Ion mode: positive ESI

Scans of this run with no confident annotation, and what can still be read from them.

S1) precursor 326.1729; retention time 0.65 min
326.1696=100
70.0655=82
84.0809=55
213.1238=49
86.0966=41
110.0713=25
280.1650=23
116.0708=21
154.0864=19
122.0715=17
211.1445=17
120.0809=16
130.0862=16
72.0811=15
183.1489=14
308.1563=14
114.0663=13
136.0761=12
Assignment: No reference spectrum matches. Ranked ion formulas (unconfirmed): C12H28N3O5S+ (91% of fragment height). By mass alone: 116.0708 C5H10NO2+, 110.0713 C5H8N3+, 86.0966 C5H12N+, 84.0809 C5H10N+, 70.0655 C4H8N+.

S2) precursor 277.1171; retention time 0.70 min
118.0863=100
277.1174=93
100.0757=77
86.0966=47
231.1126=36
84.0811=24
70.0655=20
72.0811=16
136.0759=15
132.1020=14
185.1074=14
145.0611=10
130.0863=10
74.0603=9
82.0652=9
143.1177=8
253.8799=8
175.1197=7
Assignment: Fragment formulas: 231.1126 C13H15N2O2+, 118.0863 C5H12NO2+, 100.0757 C5H10NO+, 86.0966 C5H12N+. Ion C14H17N2O4+, likely [M+H]+ of C14H16N2O4; structure open.

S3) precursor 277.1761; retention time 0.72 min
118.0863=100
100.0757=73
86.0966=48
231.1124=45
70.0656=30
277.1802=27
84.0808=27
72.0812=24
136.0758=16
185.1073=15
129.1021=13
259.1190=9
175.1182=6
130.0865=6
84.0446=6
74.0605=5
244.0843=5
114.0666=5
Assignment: Ion C12H25N2O5+, likely [M+H]+ of C12H24N2O5; structure open. Likely class: Carboxylic acids and derivatives. A better scan would help confirm this.

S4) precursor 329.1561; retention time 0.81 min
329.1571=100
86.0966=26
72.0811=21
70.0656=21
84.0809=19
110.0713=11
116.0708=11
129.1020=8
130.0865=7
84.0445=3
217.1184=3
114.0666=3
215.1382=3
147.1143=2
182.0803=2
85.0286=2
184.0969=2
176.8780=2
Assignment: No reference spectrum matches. Formula: undetermined. By mass alone: 110.0713 C5H8N3+, 86.0966 C5H12N+, 84.0809 C5H10N+, 72.0811 C4H10N+, 70.0656 C4H8N+.

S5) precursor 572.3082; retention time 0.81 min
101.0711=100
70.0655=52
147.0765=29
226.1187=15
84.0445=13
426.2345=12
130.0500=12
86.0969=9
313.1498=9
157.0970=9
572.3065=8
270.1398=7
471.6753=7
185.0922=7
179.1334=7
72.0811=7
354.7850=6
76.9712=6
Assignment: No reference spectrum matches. Ranked ion formulas (unconfirmed): C29H42N5O7+ (81% of fragment height). By mass alone: 147.0765 C5H11N2O3+, 130.0500 C5H8NO3+, 101.0711 C4H9N2O+, 84.0445 C4H6NO+, 70.0655 C4H8N+.

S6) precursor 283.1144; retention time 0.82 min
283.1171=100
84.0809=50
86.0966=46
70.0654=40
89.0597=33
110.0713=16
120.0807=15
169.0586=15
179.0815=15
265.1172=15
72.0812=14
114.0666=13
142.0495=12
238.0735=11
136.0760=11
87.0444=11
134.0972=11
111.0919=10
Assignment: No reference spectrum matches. Ranked ion formulas (unconfirmed): C10H15N6O4+ (86% of fragment height). By mass alone: 110.0713 C5H8N3+, 89.0597 C4H9O2+, 87.0444 C4H7O2+, 72.0812 C4H10N+, 70.0654 C4H8N+.

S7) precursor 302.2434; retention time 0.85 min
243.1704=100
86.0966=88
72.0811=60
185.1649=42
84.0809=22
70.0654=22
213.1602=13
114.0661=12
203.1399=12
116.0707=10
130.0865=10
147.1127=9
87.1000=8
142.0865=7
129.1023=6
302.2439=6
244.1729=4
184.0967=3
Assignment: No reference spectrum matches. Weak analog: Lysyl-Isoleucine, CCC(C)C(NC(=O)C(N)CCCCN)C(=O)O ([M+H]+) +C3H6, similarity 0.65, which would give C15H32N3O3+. Ranked ion formulas (unconfirmed): C15H32N3O3+ (90% of fragment height). Neutral losses: C3H9N to 243.1704. By mass alone: 114.0661 C4H8N3O+, 86.0966 C5H12N+, 84.0809 C5H10N+, 72.0811 C4H10N+, 70.0654 C4H8N+.

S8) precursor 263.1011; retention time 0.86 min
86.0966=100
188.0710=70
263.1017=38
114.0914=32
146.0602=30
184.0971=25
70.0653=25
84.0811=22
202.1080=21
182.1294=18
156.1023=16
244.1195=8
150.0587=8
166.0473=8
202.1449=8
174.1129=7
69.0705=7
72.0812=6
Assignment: Main product ions: 188.0710 C11H10NO2+, 146.0602 C9H8NO+, 70.0653 C4H8N+. Ion C13H15N2O4+, likely [M+H]+ of C13H14N2O4; structure open.

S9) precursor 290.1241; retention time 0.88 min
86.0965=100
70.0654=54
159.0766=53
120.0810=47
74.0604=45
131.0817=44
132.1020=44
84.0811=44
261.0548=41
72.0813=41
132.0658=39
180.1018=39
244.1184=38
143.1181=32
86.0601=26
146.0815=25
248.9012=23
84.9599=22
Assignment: Peaks explained: 132.1020 C6H14NO2+, 120.0810 C8H10N+, 86.0965 C5H12N+, 84.0811 C5H10N+, 74.0604 C3H8NO+, 70.0654 C4H8N+. Ion formula probably C12H20NO7+. Likely class: Carboxylic acids and derivatives.

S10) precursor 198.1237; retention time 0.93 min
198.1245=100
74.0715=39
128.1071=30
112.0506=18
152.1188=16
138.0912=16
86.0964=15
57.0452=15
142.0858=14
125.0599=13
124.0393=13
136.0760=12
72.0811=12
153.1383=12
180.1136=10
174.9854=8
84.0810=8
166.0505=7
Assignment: Assigned ions: 152.1188 C8H14N3+, 128.1071 C7H14NO+, 112.0506 C4H6N3O+. Ion C9H16N3O2+, likely [M+H]+ of C9H15N3O2; structure open.
Candidates for C9H15N3O2 [M+H]+, with the chance of each: 0.07 2-amino-5,5-diethyl-1-methylpyrimidine-4,6-dione, CCC1(CC)C(=O)N=C(N)N(C)C1=O | 0.04 5,5-diethyl-2-methylimino-1,3-diazinane-4,6-dione, CCC1(CC)C(=O)NC(=NC)NC1=O | 0.89 other

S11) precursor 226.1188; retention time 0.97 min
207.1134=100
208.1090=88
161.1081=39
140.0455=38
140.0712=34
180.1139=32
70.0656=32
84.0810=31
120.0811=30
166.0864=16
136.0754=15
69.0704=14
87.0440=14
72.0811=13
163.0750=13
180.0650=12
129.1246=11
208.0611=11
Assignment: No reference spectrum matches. Formula: undetermined. Neutral losses: H2O to 208.1090, CH2O2 to 180.1139. By mass alone: 140.0712 C7H10NO2+, 140.0455 C5H6N3O2+, 120.0811 C8H10N+, 84.0810 C5H10N+, 70.0656 C4H8N+.

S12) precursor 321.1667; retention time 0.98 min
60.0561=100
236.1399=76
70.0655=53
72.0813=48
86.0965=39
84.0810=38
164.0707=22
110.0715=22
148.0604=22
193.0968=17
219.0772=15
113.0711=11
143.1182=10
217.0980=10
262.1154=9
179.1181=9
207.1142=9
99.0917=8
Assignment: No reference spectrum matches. Ranked ion formulas (unconfirmed): C14H21N6O3+ (89% of fragment height). By mass alone: 113.0711 C5H9N2O+, 86.0965 C5H12N+, 84.0810 C5H10N+, 72.0813 C4H10N+, 70.0655 C4H8N+.

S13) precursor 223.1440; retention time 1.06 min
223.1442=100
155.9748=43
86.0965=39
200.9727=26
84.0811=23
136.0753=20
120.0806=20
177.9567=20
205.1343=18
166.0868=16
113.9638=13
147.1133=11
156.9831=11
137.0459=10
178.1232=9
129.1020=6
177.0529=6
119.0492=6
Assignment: Ion formula probably C12H19N2O2+.

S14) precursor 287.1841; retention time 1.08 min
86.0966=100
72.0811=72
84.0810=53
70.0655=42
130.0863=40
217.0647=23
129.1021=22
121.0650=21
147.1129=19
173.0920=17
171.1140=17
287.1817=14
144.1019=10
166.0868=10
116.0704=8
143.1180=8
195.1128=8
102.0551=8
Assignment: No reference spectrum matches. Formula: undetermined. By mass alone: 143.1180 C7H15N2O+, 86.0966 C5H12N+, 84.0810 C5H10N+, 72.0811 C4H10N+, 70.0655 C4H8N+.

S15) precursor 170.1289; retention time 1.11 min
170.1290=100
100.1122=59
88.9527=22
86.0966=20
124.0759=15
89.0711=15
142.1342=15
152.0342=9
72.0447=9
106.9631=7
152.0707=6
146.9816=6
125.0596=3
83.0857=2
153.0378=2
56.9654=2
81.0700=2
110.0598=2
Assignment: Main product ions: 124.0759 C7H10NO+, 100.1122 C6H14N+, 86.0966 C5H12N+. Ion C8H16N3O+, likely [M+H]+ of C8H15N3O; structure open.
Candidates for C8H15N3O [M+H]+, with the chance of each: 0.18 2-amino-4-pentyl-1,4-dihydroimidazol-5-one, CCCCCC1N=C(N)NC1=O | 0.82 other

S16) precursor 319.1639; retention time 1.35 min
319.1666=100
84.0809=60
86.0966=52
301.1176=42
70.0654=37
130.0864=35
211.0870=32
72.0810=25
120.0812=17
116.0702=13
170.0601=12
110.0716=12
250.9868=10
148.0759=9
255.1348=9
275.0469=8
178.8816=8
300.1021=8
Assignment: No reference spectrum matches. Formula: undetermined. By mass alone: 130.0864 C6H12NO2+, 86.0966 C5H12N+, 84.0809 C5H10N+, 72.0810 C4H10N+, 70.0654 C4H8N+.

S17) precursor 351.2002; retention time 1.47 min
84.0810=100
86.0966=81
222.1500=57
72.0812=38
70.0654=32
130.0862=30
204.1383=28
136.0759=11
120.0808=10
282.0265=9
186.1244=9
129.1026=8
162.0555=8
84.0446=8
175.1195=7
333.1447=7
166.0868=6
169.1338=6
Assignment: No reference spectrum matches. Formula: undetermined. By mass alone: 136.0759 C8H10NO+, 86.0966 C5H12N+, 84.0810 C5H10N+, 72.0812 C4H10N+, 70.0654 C4H8N+.

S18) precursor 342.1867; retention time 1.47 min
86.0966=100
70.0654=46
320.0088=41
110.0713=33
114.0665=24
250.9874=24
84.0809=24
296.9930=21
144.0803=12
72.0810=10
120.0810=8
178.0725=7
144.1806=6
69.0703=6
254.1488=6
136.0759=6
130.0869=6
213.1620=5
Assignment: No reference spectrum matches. Formula: undetermined. By mass alone: 144.0803 C10H10N+, 110.0713 C5H8N3+, 86.0966 C5H12N+, 84.0809 C5H10N+, 70.0654 C4H8N+.

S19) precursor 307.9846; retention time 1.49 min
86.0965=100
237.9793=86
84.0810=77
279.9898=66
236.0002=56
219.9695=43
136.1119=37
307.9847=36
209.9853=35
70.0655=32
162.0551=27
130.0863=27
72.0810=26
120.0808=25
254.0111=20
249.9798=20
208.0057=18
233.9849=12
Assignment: Likely iron adduct ion: FeC11H10NO6+. A better scan would help confirm this.

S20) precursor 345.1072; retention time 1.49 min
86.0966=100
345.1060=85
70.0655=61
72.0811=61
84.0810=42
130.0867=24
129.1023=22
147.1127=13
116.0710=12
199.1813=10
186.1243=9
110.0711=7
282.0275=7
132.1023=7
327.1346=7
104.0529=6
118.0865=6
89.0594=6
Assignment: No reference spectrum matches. Ranked ion formulas (unconfirmed): C17H17N2O6+ (77% of fragment height). By mass alone: 130.0867 C6H12NO2+, 86.0966 C5H12N+, 84.0810 C5H10N+, 72.0811 C4H10N+, 70.0655 C4H8N+.

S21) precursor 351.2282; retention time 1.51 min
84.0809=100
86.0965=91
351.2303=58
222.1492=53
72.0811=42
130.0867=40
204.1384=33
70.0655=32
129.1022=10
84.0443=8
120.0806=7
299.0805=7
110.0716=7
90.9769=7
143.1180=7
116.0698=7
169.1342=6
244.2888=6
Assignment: Main product ions: 222.1492 C13H20NO2+, 86.0965 C5H12N+, 84.0809 C5H10N+, 72.0811 C4H10N+. Ion C19H31N2O4+, likely [M+H]+ of C19H30N2O4; structure open.

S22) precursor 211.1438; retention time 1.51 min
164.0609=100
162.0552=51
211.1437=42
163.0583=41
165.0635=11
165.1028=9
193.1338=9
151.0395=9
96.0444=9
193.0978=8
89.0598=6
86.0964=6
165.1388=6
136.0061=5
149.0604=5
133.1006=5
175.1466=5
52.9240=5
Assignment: Peaks explained: 193.1338 C11H17N2O+, 165.1028 C9H13N2O+, 96.0444 C5H6NO+. Ion formula probably C11H19N2O2+. Some main peaks are unassigned, so the spectrum may be mixed.

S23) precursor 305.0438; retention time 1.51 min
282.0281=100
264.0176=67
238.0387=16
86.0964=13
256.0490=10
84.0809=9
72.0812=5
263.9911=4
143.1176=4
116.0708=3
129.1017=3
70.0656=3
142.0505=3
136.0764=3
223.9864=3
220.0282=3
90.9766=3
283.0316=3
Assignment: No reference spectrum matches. Formula: undetermined. By mass alone: 86.0964 C5H12N+, 84.0809 C5H10N+, 72.0812 C4H10N+.

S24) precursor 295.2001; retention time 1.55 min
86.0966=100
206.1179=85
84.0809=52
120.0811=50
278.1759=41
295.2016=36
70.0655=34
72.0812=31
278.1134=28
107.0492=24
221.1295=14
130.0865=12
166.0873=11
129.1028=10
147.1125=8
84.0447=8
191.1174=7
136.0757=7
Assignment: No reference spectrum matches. Ranked ion formulas (unconfirmed): C16H27N2O3+ (92% of fragment height). If right, neutral C16H26N2O3, [M+H]+. By mass alone: 120.0811 C8H10N+, 86.0966 C5H12N+, 84.0809 C5H10N+, 72.0812 C4H10N+, 70.0655 C4H8N+.

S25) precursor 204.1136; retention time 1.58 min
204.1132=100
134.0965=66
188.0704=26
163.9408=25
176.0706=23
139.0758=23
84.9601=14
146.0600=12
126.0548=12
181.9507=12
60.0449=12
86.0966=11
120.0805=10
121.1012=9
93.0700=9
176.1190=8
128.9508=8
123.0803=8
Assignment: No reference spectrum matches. Formula: undetermined. Neutral losses: CO to 176.1190. By mass alone: 134.0965 C9H12N+, 121.1012 C9H13+, 120.0805 C8H10N+, 86.0966 C5H12N+, 60.0449 C2H6NO+.
